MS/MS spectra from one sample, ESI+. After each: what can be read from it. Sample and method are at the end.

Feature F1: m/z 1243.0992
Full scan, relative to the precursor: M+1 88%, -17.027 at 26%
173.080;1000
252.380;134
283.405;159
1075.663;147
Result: C74H148NO12+; most likely C37H72O6 as [2M+NH4]+. No structure assigned. This ion alone may not settle the call. Estimated probability 0.79. RT = 11.8 min Collision energy 30.
Annotated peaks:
  173.080: C8H13O4+

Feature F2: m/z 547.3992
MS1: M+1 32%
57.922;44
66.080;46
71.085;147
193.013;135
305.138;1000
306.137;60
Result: C33H55O6+; most likely C33H54O6 as [M+H]+. No structure assigned. Likely class: Benzene and substituted derivatives. Estimated probability 0.94. RT = 11.7 min Collision energy 30.
Annotated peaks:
  71.085: C5H11+
  193.013: C9H5O5+
  305.138: C17H21O5+
Possible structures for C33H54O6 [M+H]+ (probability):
  Tris(2-ethylhexyl)trimellitate, CCCCC(CC)COC(=O)c1ccc(C(=O)OCC(CC)CCCC)c(C(=O)OCC(CC)CCCC)c1 0.30
  trioctyl benzene-1,2,4-tricarboxylate, CCCCCCCCOC(=O)c1ccc(C(=O)OCCCCCCCC)c(C(=O)OCCCCCCCC)c1 0.15
  tris(6-methylheptyl) benzene-1,2,4-tricarboxylate, CC(C)CCCCCOC(=O)c1ccc(C(=O)OCCCCCC(C)C)c(C(=O)OCCCCCC(C)C)c1 0.14
  none of these 0.41

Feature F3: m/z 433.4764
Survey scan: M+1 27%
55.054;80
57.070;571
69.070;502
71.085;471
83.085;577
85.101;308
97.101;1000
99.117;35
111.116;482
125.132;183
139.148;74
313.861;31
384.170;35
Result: Tentative composition C31H61+. This scan alone may not settle the call. Estimated probability 0.83. RT = 11.8 min Collision energy 30.
Annotated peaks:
  55.054: C4H7+
  57.070: C4H9+
  69.070: C5H9+
  71.085: C5H11+
  83.085: C6H11+
  85.101: C6H13+
  97.101: C7H13+
  111.116: C8H15+
  125.132: C9H17+
  139.148: C10H19+

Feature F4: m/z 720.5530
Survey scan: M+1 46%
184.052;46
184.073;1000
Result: C39H79NO8P+; most likely C39H78NO8P as [M+H]+. No structure assigned. Likely class: Glycerophospholipids. Estimated probability 0.91. RT = 11.8 min Collision energy 30.
Annotated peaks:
  184.073: C5H15NO4P+

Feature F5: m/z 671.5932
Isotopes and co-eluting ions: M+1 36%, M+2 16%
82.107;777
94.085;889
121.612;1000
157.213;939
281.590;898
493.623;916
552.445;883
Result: Tentative composition C39H79N2O6+. This ion alone may not settle the call. Much of the strong signal is not assigned to this ion. RT = 11.7 min Collision energy 30.

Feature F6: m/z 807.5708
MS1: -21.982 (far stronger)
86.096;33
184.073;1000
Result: Tentative composition C44H82NNaO8P+. The selected precursor is its M+1 isotope peak. Estimated probability 0.87. RT = 11.8 min Collision energy 30.

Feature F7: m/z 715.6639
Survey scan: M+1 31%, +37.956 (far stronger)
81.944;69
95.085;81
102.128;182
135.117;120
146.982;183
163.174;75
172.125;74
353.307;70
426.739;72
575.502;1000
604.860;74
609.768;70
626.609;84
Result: Small ions: 135.117 C10H15+, 102.128 C6H16N+, 95.085 C7H11+. Formula: undetermined. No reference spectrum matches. RT = 11.8 min Collision energy 30.

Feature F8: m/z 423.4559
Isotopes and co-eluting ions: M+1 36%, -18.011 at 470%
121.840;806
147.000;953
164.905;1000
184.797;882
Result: Tentative composition C29H59O+. This ion alone may not settle the call. Much of the strong signal is not assigned to this ion. RT = 11.8 min Collision energy 30.

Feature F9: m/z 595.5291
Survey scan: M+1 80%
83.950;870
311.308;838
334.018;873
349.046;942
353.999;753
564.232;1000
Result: Tentative composition C37H71O5+. This ion alone may not settle the call. Much of the strong signal is not assigned to this ion. RT = 11.8 min Collision energy 30.

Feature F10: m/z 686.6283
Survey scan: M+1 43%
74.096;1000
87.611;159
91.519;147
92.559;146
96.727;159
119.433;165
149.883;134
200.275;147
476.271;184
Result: Tentative composition C41H84NO6+. Much of the strong signal is not assigned to this ion. RT = 11.8 min Collision energy 30.

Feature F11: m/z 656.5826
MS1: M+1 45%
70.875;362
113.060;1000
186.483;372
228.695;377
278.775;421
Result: Tentative composition C39H78NO6+. This scan alone may not settle the call. Much of the strong signal is not assigned to this ion. RT = 11.7 min Collision energy 30.

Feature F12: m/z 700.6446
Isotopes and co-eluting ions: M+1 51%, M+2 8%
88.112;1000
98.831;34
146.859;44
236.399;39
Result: Tentative composition C42H86NO6+. This scan alone may not settle the call. Estimated probability 0.71. RT = 11.7 min Collision energy 30.

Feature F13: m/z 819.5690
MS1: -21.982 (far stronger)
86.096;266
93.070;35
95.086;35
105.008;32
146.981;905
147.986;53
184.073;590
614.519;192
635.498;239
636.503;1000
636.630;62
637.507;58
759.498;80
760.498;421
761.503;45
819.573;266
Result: Tentative composition C45H82NNaO8P+. RT = 11.7 min Collision energy 30.

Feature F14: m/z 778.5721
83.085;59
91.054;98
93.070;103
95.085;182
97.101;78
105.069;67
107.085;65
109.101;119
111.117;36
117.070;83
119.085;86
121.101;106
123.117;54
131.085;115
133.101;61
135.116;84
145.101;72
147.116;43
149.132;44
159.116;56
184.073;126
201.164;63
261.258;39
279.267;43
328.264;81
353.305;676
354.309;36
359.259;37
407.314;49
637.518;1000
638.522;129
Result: Tentative composition C45H81NO7P+. The spectrum may be mixed. RT = 11.7 min Collision energy 30.
Annotated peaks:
  83.085: C6H11+
  91.054: C7H7+
  93.070: C7H9+
  95.085: C7H11+
  97.101: C7H13+
  105.069: C8H9+
  107.085: C8H11+
  109.101: C8H13+
  117.070: C9H9+
  119.085: C9H11+
  121.101: C9H13+
  123.117: C9H15+
  131.085: C10H11+
  133.101: C10H13+
  135.116: C10H15+
  145.101: C11H13+
  147.116: C11H15+
  149.132: C11H17+
  159.116: C12H15+
  184.073: C5H15NO4P+
  201.164: C15H21+
  279.267: C19H35O+
  328.264: C22H34NO+
  353.305: C22H41O3+
  407.314: C25H43O4+
  637.518: C42H69O4+

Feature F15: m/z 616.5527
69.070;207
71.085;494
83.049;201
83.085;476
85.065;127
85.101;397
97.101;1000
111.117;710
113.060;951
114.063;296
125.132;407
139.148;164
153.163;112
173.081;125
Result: Small ions: 173.081 C9H9N4+, 153.163 C11H21+, 139.148 C10H19+, 125.132 C9H17+, 113.060 C6H9O2+, 111.117 C8H15+, 97.101 C7H13+, 85.101 C6H13+, 85.065 C5H9O+, 83.085 C6H11+, 83.049 C5H7O+, 71.085 C5H11+, 69.070 C5H9+. Candidate ion formulas, none certain: C37H70N5O2+ 0.28. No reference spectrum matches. The spectrum may be mixed. RT = 11.8 min Collision energy 30.

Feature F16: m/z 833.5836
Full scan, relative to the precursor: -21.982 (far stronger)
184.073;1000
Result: Tentative composition C46H84NNaO8P+. Likely class: Glycerophospholipids. The selected precursor is its M+1 isotope peak. Estimated probability 0.86. RT = 11.8 min Collision energy 30.

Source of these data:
Organism or sample type: Caenorhabditis elegans
Acquired on: Thermo Orbitrap ID-X Tribrid
Time: day 1 adult
Genotype: wild type
Material: whole worms (day 1 adults)
Method: positive mode lipidomics, C18
Medium: NGM plates with OP50, 51 mM NaCl
Sample: sample source: C.Elegans tissue
Data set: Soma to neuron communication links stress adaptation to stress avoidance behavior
